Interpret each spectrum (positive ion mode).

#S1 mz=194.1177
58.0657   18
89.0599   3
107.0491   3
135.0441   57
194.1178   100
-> Tentatively (4-carboxyphenyl)methyl-trimethylazanium, C[N+](C)(C)Cc1ccc(C(=O)O)cc1 (C11H16NO2, [M]+). RT 129 s.
Peak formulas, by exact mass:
  58.0657: C3H8N+
  107.0491: C7H7O+ (C4H9NO lost)
  135.0441: C8H7O2+ (C3H9N lost)
  194.1178: C11H16NO2+ (precursor)
Ranked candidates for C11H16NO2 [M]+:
  (4-carboxyphenyl)methyl-trimethylazanium, C[N+](C)(C)Cc1ccc(C(=O)O)cc1: 0.58
  (3-carboxyphenyl)methyl-trimethylazanium, C[N+](C)(C)Cc1cccc(C(=O)O)c1: 0.06
  something else: 0.36

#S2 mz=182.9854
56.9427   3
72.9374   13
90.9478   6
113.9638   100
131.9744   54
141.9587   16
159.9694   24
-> Likely inorganic or metal-containing ion. RT 129 s.

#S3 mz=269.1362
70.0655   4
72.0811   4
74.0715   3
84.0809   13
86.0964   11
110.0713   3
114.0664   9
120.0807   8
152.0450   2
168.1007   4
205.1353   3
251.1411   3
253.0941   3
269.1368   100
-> By mass alone: 152.0450 C6H6N3O2+, 120.0807 C8H10N+, 110.0713 C5H8N3+, 86.0964 C5H12N+, 84.0809 C5H10N+, 74.0715 C2H8N3+, 72.0811 C4H10N+, 70.0655 C4H8N+. Often a marker: 120.0807 (phenylalanine immonium), 110.0713 (histidine immonium), 86.0964 (leucine or isoleucine immonium); isomers are possible. RT 129 s.

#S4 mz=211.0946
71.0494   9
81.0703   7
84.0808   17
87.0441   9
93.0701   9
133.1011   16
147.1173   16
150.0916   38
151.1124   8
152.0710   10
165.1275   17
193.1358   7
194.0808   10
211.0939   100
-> By mass alone: 152.0710 C8H10NO2+, 133.1011 C10H13+, 87.0441 C4H7O2+, 81.0703 C6H9+, 71.0494 C4H7O+. RT 130 s.

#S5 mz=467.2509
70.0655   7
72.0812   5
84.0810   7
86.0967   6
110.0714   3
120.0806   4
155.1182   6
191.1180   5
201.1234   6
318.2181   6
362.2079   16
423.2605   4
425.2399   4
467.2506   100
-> Tentative composition C22H35N4O7+. A better scan would help confirm this. RT 130 s.
Peak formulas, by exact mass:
  70.0655: C4H8N+
  72.0812: C4H10N+
  84.0810: C5H10N+
  86.0967: C5H12N+
  110.0714: C5H8N3+
  120.0806: C8H10N+
  155.1182: C8H15N2O+
  191.1180: C11H15N2O+
  201.1234: C9H17N2O3+
  318.2181: C18H28N3O2+
  362.2079: C19H28N3O4+
  423.2605: C21H35N4O5+ (CO2 lost)
  425.2399: C20H33N4O6+ (C2H2O lost)
  467.2506: C22H35N4O7+ (precursor)

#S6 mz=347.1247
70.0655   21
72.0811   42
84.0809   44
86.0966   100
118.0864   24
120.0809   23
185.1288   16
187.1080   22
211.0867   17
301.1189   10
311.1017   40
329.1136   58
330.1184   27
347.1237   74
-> Tentative composition C17H19N2O6+. A better scan would help confirm this. RT 130 s.
Peak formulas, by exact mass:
  70.0655: C4H8N+
  72.0811: C4H10N+
  84.0809: C5H10N+
  86.0966: C5H12N+
  118.0864: C5H12NO2+
  120.0809: C8H10N+
  211.0867: C13H11N2O+
  301.1189: C16H17N2O4+ (CH2O2 lost)
  311.1017: C17H15N2O4+ (2 H2O lost)
  329.1136: C17H17N2O5+ (H2O lost)
  347.1237: C17H19N2O6+ (precursor)

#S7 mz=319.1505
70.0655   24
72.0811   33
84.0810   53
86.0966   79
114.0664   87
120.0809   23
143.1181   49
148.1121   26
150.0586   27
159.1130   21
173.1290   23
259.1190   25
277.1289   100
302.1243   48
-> Tentative composition C13H23N2O7+. The call may need more than this one scan. RT 130 s.
Peak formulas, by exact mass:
  70.0655: C4H8N+
  72.0811: C4H10N+
  84.0810: C5H10N+
  86.0966: C5H12N+
  120.0809: C8H10N+
  143.1181: C7H15N2O+
  148.1121: C10H14N+
  159.1130: C7H15N2O2+
  173.1290: C8H17N2O2+
  259.1190: C12H19O6+ (CH4N2O lost)
  277.1289: C12H21O7+ (CH2N2 lost)
  302.1243: C13H20NO7+ (NH3 lost)

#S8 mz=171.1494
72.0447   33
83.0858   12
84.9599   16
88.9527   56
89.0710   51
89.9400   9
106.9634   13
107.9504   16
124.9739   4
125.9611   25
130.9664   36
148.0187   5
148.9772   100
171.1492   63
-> Tentative composition C9H19N2O+. Much of the strong signal is not assigned to this ion. RT 130 s.

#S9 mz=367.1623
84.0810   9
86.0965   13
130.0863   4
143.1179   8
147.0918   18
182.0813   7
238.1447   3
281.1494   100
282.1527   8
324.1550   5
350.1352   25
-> Neutral losses: NH3 to 350.1352. Ranked ion formulas (unconfirmed): C19H24N2NaO4+ (score 0.57, explains 82%); C16H23N4O6+ (score 0.25, explains 86%); C16H28KN2O5+ (score 0.09, explains 82%). The first would be C19H24N2O4 as [M+Na]+. Assuming C19H24N2NaO4+: main product ions: 350.1352 C19H21NNaO4+, 281.1494 C14H21N2O4+, 182.0813 C9H12NO3+, 147.0918 C9H11N2+, 143.1179 C7H15N2O+, 86.0965 C5H12N+, 84.0810 C5H10N+. RT 131 s.

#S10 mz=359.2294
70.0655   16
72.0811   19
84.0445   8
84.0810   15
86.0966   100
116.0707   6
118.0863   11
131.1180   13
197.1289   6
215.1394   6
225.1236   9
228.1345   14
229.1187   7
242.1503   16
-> Tentatively Ile-Gln-Val, CCC(C)C(N)C(=O)NC(CCC(N)=O)C(=O)NC(C(=O)O)C(C)C or a related isomer (C16H30N4O5, [M+H]+). RT 131 s.
Peak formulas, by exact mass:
  70.0655: C4H8N+
  72.0811: C4H10N+
  84.0445: C4H6NO+
  84.0810: C5H10N+
  86.0966: C5H12N+
  116.0707: C5H10NO2+
  118.0863: C5H12NO2+
  131.1180: C6H15N2O+
  197.1289: C10H17N2O2+
  215.1394: C10H19N2O3+
  225.1236: C11H17N2O3+
  228.1345: C10H18N3O3+
  229.1187: C10H17N2O4+
  242.1503: C11H20N3O3+
Ranked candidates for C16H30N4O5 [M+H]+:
  Ile-Gln-Val, CCC(C)C(N)C(=O)NC(CCC(N)=O)C(=O)NC(C(=O)O)C(C)C: 0.38
  Leu-Gln-Val, CC(C)CC(N)C(=O)NC(CCC(N)=O)C(=O)NC(C(=O)O)C(C)C: 0.11
  something else: 0.51

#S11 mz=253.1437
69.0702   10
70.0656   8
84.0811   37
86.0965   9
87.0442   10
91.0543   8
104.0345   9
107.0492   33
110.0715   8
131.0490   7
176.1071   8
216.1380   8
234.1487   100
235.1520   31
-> By mass alone: 107.0492 C7H7O+, 91.0543 C7H7+, 87.0442 C4H7O2+, 86.0965 C5H12N+, 84.0811 C5H10N+, 70.0656 C4H8N+, 69.0702 C5H9+. Often a marker: 84.0811 (lysine or pipecolate immonium); isomers are possible. RT 131 s.

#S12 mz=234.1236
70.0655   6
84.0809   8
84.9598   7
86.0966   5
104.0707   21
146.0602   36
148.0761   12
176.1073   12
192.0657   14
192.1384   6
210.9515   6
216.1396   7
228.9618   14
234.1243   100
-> Tentative composition C12H16N3O2+. May be an in-source fragment. RT 132 s.
Peak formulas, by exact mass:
  70.0655: C4H8N+
  84.0809: C5H10N+
  86.0966: C5H12N+
  104.0707: C4H10NO2+
  146.0602: C9H8NO+ (C3H8N2O lost)
  148.0761: C9H10NO+ (C3H6N2O lost)
  176.1073: C11H14NO+ (CH2N2O lost)
  234.1243: C12H16N3O2+ (precursor)

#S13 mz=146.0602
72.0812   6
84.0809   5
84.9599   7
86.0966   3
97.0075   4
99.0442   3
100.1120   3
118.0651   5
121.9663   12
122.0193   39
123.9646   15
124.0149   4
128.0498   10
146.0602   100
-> Tentative composition C9H8NO+. RT 133 s.

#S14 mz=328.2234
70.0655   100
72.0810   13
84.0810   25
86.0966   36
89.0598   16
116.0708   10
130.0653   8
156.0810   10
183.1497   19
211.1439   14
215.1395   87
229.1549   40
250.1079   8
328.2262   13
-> Tentatively CCC(C)C(NC(=O)C1CCCN1C(=O)C(N)C(C)C)C(=O)O or a related isomer (C16H29N3O4, [M+H]+). RT 133 s.
Peak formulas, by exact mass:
  70.0655: C4H8N+
  72.0810: C4H10N+
  84.0810: C5H10N+
  86.0966: C5H12N+
  116.0708: C5H10NO2+
  130.0653: C9H8N+
  156.0810: C11H10N+
  183.1497: C10H19N2O+
  211.1439: C11H19N2O2+
  215.1395: C10H19N2O3+
  229.1549: C11H21N2O3+ (C5H9NO lost)
  328.2262: C16H30N3O4+ (precursor)
Ranked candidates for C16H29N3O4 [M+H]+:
  Ile-Pro-Val, CCC(C)C(N)C(=O)N1CCCC1C(=O)NC(C(=O)O)C(C)C: 0.28
  Leu-Pro-Val, CC(C)CC(N)C(=O)N1CCCC1C(=O)NC(C(=O)O)C(C)C: 0.10
  CCC(C)C(NC(=O)C1CCCN1C(=O)C(N)C(C)C)C(=O)O: 0.03
  something else: 0.59

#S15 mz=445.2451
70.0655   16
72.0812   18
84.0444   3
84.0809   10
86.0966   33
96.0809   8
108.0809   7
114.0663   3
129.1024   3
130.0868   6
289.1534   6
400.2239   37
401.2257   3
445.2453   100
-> Neutral losses: CH3NO to 400.2239. By mass alone: 130.0868 C6H12NO2+, 129.1024 C6H13N2O+, 114.0663 C4H8N3O+, 108.0809 C7H10N+, 96.0809 C6H10N+, 86.0966 C5H12N+, 84.0809 C5H10N+, 84.0444 C4H6NO+, 72.0812 C4H10N+, 70.0655 C4H8N+. Often a marker: 86.0966 (leucine or isoleucine immonium), 84.0809 (lysine or pipecolate immonium), 70.0655 (proline immonium); isomers are possible. Ranked ion formulas (unconfirmed): C23H33N4O5+ (score 0.15, explains 97%). RT 133 s.

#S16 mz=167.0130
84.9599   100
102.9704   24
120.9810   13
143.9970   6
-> Likely inorganic or metal-containing ion. RT 134 s.

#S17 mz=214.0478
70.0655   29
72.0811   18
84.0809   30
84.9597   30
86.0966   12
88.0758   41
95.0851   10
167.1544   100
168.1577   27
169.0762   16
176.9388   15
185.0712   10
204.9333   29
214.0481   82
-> By mass alone: 88.0758 C4H10NO+, 72.0811 C4H10N+, 70.0655 C4H8N+. Often a marker: 70.0655 (proline immonium); isomers are possible. RT 135 s.

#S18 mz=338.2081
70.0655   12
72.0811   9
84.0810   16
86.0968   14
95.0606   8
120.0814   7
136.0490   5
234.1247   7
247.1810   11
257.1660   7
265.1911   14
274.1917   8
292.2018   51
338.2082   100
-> Ion C17H28N3O4+, likely [M+H]+ of C17H27N3O4; structure open. RT 135 s.
Peak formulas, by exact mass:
  70.0655: C4H8N+
  72.0811: C4H10N+
  84.0810: C5H10N+
  86.0968: C5H12N+
  95.0606: C5H7N2+
  120.0814: C8H10N+
  234.1247: C12H16N3O2+
  247.1810: C15H23N2O+ (C2H5NO3 lost)
  257.1660: C16H21N2O+ (CH7NO3 lost)
  265.1911: C15H25N2O2+ (C2H3NO2 lost)
  274.1917: C16H24N3O+ (CH2O2 + H2O lost)
  292.2018: C16H26N3O2+ (CH2O2 lost)
  338.2082: C17H28N3O4+ (precursor)

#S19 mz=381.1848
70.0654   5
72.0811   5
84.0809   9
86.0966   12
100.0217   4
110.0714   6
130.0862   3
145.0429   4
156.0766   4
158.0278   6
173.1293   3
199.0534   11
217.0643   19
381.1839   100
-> By mass alone: 156.0766 C6H10N3O2+, 86.0966 C5H12N+, 84.0809 C5H10N+, 72.0811 C4H10N+, 70.0654 C4H8N+. Often a marker: 86.0966 (leucine or isoleucine immonium), 84.0809 (lysine or pipecolate immonium), 70.0654 (proline immonium); isomers are possible. Ranked ion formulas (unconfirmed): C19H29N2O4S+ (score 0.09, explains 87%). RT 135 s.

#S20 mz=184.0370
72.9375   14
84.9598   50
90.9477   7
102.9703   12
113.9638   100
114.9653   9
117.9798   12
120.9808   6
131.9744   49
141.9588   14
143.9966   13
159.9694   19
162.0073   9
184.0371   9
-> Likely inorganic or metal-containing ion. RT 136 s.

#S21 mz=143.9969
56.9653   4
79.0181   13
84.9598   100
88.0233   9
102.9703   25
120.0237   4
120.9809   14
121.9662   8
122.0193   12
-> Likely inorganic or metal-containing ion. RT 137 s.

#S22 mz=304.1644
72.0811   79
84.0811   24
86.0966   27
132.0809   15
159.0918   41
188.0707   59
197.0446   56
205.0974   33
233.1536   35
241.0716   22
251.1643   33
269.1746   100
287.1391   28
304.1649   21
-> Likely Val-trp, CC(C)C(N)C(=O)NC(Cc1c[nH]c2ccccc12)C(=O)O or a close isomer (C16H21N3O3, [M+H]+). Likely class: Carboxylic acids and derivatives. RT 138 s.
Peak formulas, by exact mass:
  72.0811: C4H10N+
  84.0811: C5H10N+
  86.0966: C5H12N+
  132.0809: C9H10N+
  159.0918: C10H11N2+
  188.0707: C11H10NO2+
  205.0974: C11H13N2O2+ (C5H9NO lost)
  233.1536: C15H21O2+ (CHN3O lost)
  287.1391: C16H19N2O3+ (NH3 lost)
  304.1649: C16H22N3O3+ (precursor)
Ranked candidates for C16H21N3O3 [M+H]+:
  Val-trp, CC(C)C(N)C(=O)NC(Cc1c[nH]c2ccccc12)C(=O)O: 0.77
  2-(2-aminopentanoylamino)-3-(1H-indol-3-yl)propanoic acid, CCCC(N)C(=O)NC(Cc1c[nH]c2ccccc12)C(=O)O: 0.04
  something else: 0.19

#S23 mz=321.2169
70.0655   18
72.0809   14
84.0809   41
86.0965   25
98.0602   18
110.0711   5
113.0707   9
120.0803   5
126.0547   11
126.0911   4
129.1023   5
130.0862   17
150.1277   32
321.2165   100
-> Tentative composition C18H29N2O3+. RT 139 s.
Peak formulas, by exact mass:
  70.0655: C4H8N+
  72.0809: C4H10N+
  84.0809: C5H10N+
  86.0965: C5H12N+
  98.0602: C5H8NO+
  113.0707: C5H9N2O+
  120.0803: C8H10N+
  126.0547: C6H8NO2+
  126.0911: C7H12NO+
  129.1023: C6H13N2O+
  130.0862: C6H12NO2+
  150.1277: C10H16N+
  321.2165: C18H29N2O3+ (precursor)

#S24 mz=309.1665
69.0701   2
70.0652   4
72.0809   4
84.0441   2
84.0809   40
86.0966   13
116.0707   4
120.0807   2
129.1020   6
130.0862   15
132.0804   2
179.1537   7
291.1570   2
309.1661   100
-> By mass alone: 116.0707 C5H10NO2+, 86.0966 C5H12N+, 84.0809 C5H10N+, 72.0809 C4H10N+, 70.0652 C4H8N+. Often a marker: 86.0966 (leucine or isoleucine immonium), 84.0809 (lysine or pipecolate immonium); isomers are possible. Ranked ion formulas (unconfirmed): C12H25N2O7+ (score 0.19, explains 82%). RT 139 s.

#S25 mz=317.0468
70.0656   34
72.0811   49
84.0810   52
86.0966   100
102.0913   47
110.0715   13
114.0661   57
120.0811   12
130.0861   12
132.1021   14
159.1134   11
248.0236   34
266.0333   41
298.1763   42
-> By mass alone: 114.0661 C4H8N3O+, 102.0913 C5H12NO+, 86.0966 C5H12N+, 84.0810 C5H10N+, 72.0811 C4H10N+, 70.0656 C4H8N+. Often a marker: 86.0966 (leucine or isoleucine immonium), 84.0810 (lysine or pipecolate immonium), 70.0656 (proline immonium); isomers are possible. RT 140 s.

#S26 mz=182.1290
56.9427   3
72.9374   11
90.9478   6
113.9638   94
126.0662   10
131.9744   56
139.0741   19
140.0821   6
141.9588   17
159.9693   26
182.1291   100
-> Tentative composition C9H16N3O+. The call may need more than this one scan. Much of the strong signal is not assigned to this ion. RT 141 s.

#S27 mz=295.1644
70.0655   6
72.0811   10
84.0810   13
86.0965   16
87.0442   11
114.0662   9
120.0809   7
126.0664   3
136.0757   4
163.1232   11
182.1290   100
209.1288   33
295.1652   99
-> Tentative composition C15H23N2O4+. A better scan would help confirm this. RT 142 s.

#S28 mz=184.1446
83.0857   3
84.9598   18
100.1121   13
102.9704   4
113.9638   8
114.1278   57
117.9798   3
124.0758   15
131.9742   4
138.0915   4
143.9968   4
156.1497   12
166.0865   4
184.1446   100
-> Tentative composition C9H18N3O+. RT 144 s.
Peak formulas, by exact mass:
  83.0857: C6H11+
  100.1121: C6H14N+ (C3H4N2O lost)
  114.1278: C7H16N+ (C2H2N2O lost)
  124.0758: C7H10NO+ (C2H8N2 lost)
  138.0915: C8H12NO+ (CH6N2 lost)
  156.1497: C8H18N3+ (CO lost)
  184.1446: C9H18N3O+ (precursor)
Ranked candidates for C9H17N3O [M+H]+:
  CCCCCC1C(=O)N=C(N)N1C (in silico): 0.12
  something else: 0.88

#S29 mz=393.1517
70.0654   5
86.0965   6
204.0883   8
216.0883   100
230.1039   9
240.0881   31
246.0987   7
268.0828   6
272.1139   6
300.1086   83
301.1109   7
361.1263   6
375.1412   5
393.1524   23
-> Tentatively COC(=O)NC(C(=O)OC)C(O)Cc1c(C)nc2n(C)c3nc[nH]c3c(=O)n12 (C16H20N6O6, [M+H]+). Likely class: Carboxylic acids and derivatives. RT 144 s.
Peak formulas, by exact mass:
  70.0654: C4H8N+
  86.0965: C5H12N+
  204.0883: C9H10N5O+
  216.0883: C10H10N5O+
  230.1039: C11H12N5O+
  240.0881: C12H10N5O+
  246.0987: C11H12N5O2+
  300.1086: C14H14N5O3+ (C2H7NO3 lost)
  361.1263: C15H17N6O5+ (CH4O lost)
  375.1412: C16H19N6O5+ (H2O lost)
  393.1524: C16H21N6O6+ (precursor)
Ranked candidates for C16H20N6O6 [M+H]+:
  COC(=O)NC(C(=O)OC)C(O)Cc1c(C)nc2n(C)c3nc[nH]c3c(=O)n12: 0.67
  COC(=O)NC(CC(O)c1c(C)nc2n(C)c3nc[nH]c3c(=O)n12)C(=O)OC (in silico): 0.03
  something else: 0.30
